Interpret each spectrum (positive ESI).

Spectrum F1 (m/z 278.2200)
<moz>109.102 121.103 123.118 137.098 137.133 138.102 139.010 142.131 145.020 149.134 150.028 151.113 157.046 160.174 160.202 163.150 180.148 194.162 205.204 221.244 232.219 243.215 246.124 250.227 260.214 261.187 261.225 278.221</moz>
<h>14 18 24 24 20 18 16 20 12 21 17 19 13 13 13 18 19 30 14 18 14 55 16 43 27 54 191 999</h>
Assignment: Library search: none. Formula: undetermined. Fragments with one fitting formula: 137.133 C10H17+, 123.118 C9H15+, 109.102 C8H13+. Retention time: 17 s.

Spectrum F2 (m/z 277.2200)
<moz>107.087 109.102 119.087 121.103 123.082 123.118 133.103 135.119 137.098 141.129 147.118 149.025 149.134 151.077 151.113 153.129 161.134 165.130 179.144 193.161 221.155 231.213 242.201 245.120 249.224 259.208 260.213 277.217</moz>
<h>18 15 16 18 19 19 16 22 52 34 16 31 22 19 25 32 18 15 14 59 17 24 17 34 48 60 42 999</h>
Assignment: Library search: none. Formula candidates: C18H29O2+ (score 0.77, explains 80%). Under C18H29O2+: assigned ions: 259.208 C18H27O+, 249.224 C17H29O+, 231.213 C17H27+, 193.161 C13H21O+, 179.144 C12H19O+, 165.130 C11H17O+, 161.134 C12H17+, 153.129 C10H17O+, 151.113 C10H15O+, 151.077 C9H11O2+, 149.134 C11H17+, 147.118 C11H15+, 141.129 C9H17O+, 137.098 C9H13O+, 135.119 C10H15+, 133.103 C10H13+, 123.118 C9H15+, 123.082 C8H11O+, 121.103 C9H13+, 119.087 C9H11+, 109.102 C8H13+, 107.087 C8H11+. Retention time: 22 s.

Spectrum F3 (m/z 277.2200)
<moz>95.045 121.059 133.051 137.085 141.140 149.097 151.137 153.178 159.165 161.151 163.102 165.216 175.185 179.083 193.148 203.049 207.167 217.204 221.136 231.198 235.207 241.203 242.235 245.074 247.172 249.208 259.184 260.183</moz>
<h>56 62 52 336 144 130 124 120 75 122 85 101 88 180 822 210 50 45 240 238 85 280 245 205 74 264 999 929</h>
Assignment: Ion formula probably C18H29O2+. A better scan would help confirm this. Much of the strong signal is not assigned to this ion. Retention time: 24 s.

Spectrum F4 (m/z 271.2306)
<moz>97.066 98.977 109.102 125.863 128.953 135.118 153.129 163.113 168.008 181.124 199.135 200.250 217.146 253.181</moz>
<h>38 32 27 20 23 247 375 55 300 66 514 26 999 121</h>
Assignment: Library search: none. Formula: undetermined. Retention time: 28 s.

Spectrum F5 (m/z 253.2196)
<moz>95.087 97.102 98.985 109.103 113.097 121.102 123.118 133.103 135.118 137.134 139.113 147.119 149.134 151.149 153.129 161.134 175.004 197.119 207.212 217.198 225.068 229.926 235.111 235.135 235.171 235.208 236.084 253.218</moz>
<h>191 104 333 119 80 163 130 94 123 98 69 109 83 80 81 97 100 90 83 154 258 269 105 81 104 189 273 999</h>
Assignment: Ion formula probably C16H29O2+. A better scan would help confirm this. Retention time: 33 s.

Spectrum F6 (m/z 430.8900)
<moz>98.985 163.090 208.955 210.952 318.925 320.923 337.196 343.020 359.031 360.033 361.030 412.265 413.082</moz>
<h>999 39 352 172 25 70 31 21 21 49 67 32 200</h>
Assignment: Likely inorganic or metal-containing ion. Confidence 0.80. Retention time: 66 s.

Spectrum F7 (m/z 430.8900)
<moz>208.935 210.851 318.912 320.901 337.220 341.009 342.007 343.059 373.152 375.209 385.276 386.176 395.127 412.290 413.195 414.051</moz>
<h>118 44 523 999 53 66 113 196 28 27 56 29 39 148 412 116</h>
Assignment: Likely inorganic or metal-containing ion. A better scan would help confirm this. Confidence 0.76. Retention time: 67 s.

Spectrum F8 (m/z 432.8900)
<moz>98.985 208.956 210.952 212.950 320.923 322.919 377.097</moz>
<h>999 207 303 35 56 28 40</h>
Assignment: Likely inorganic or metal-containing ion. Confidence 0.80. Retention time: 69 s.

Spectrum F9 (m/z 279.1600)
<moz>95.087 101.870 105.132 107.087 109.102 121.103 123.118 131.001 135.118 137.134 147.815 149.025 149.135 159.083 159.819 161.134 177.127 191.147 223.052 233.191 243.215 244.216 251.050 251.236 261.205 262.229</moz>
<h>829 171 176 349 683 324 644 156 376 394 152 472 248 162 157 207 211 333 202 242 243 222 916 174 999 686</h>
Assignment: Ion formula probably C16H23O4+. A better scan would help confirm this. Retention time: 73 s.

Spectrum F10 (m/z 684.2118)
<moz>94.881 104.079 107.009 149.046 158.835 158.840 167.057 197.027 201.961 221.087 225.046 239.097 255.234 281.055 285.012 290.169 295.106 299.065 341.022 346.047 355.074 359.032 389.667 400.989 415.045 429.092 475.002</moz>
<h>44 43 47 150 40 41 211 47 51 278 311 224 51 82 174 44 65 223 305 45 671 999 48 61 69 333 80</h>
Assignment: Likely siloxane background ion. Confidence 0.95. Retention time: 75 s.

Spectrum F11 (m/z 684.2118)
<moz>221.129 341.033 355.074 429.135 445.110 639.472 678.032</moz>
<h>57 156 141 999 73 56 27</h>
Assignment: Likely siloxane background ion. A better scan would help confirm this. Confidence 0.93. Retention time: 76 s.

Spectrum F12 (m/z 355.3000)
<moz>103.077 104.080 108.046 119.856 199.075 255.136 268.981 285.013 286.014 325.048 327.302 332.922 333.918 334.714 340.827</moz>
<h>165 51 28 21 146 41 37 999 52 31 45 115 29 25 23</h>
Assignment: Likely siloxane background ion. Confidence 0.95. Retention time: 83 s.

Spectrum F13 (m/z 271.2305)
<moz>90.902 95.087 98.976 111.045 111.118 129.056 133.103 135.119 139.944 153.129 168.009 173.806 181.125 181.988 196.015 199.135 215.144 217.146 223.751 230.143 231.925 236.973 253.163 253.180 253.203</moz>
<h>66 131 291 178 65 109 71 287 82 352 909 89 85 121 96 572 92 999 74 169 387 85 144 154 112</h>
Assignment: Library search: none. Formula: undetermined. Fragments with one fitting formula: 153.129 C10H17O+, 129.056 C6H9O3+. Retention time: 91 s.

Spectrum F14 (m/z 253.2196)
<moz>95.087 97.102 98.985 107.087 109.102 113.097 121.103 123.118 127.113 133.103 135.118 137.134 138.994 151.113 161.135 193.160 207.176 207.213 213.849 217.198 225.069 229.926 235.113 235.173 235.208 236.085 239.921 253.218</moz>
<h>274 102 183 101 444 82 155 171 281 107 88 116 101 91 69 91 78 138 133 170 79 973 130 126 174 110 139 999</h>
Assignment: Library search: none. Formula: undetermined. Precursor loses 2 H2O to 217.198, CH2O2 to 207.213. Fragments with one fitting formula: 151.113 C10H15O+, 135.118 C10H15+, 127.113 C8H15O+, 121.103 C9H13+, 107.087 C8H11+. Retention time: 93 s.

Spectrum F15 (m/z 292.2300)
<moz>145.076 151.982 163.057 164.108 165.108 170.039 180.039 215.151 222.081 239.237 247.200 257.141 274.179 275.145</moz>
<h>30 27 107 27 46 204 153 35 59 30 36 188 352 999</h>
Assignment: The ion is C18H30NO2+. A better scan would help confirm this. Much of the strong signal is not assigned to this ion. Retention time: 100 s.

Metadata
Sample origin: Mus musculus
Mass spectrometer: LTQ Orbitrap Velos
Preparation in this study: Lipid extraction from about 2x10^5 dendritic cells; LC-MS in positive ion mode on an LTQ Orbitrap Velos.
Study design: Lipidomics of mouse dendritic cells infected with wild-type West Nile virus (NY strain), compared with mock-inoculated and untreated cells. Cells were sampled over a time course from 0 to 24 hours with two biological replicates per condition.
Time: 24 h
Method: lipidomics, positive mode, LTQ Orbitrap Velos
Treatment: mock inoculum
Material: dendritic cells
Data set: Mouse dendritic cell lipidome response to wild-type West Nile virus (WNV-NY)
